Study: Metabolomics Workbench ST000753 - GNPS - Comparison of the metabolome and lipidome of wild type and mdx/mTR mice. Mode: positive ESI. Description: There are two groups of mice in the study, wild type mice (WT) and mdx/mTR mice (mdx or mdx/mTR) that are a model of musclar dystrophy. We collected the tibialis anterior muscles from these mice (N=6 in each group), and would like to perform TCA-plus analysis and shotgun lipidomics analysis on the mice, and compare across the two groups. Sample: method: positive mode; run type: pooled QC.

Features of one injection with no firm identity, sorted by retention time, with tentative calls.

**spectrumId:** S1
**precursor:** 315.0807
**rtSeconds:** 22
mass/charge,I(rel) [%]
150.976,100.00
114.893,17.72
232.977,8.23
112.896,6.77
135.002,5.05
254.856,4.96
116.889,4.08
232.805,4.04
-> Composition C10H16N2NaO8+; not identified further. Another ion of the same compound would help confirm this.

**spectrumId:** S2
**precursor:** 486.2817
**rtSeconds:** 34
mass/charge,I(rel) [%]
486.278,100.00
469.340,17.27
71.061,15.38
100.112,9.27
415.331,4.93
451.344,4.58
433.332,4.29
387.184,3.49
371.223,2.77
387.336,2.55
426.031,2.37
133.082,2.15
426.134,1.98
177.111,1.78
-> Fragments with one fitting formula: 100.112 C6H14N+, 71.061 C3H7N2+. No confident formula. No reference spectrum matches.

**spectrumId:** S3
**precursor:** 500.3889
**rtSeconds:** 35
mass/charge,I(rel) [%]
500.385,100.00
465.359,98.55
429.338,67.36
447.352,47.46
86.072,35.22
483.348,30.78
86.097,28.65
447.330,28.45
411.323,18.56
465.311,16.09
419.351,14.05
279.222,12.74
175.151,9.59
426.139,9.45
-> Fragments with one fitting formula: 86.097 C5H12N+. Commonly read as 86.097 (leucine or isoleucine immonium), though other structures fit. No confident formula. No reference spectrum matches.

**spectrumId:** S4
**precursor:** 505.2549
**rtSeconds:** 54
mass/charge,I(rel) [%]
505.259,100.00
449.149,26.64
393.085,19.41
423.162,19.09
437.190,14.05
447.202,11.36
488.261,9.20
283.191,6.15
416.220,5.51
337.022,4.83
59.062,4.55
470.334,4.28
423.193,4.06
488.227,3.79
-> Precursor loses NH3 to 488.227. No confident formula. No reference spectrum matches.

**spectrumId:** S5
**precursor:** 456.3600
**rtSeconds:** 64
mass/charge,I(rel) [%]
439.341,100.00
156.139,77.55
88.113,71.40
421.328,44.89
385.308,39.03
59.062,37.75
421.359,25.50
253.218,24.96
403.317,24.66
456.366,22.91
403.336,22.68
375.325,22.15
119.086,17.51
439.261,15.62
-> Fragments with one fitting formula: 119.086 C9H11+, 88.113 C5H14N+. No confident formula. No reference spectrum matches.

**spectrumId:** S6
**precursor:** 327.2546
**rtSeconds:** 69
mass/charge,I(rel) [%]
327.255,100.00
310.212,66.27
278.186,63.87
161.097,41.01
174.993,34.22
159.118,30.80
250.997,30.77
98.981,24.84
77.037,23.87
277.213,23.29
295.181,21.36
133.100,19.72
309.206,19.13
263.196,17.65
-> Ion formula probably C19H35O4+. The call may need more than this one scan.

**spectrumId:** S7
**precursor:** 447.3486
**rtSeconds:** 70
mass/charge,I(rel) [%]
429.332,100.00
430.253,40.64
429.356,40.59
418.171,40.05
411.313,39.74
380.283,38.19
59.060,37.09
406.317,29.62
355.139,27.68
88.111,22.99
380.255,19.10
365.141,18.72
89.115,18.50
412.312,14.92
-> Precursor loses H2O + NH3 to 412.312. Fragments with one fitting formula: 88.111 C5H14N+, 59.060 C2H7N2+. No confident formula. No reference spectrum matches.

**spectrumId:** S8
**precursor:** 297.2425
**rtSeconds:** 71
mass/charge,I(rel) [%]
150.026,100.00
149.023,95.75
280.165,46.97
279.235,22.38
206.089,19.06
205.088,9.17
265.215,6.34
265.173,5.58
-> Ion formula probably C18H33O3+. The call may need more than this one scan.
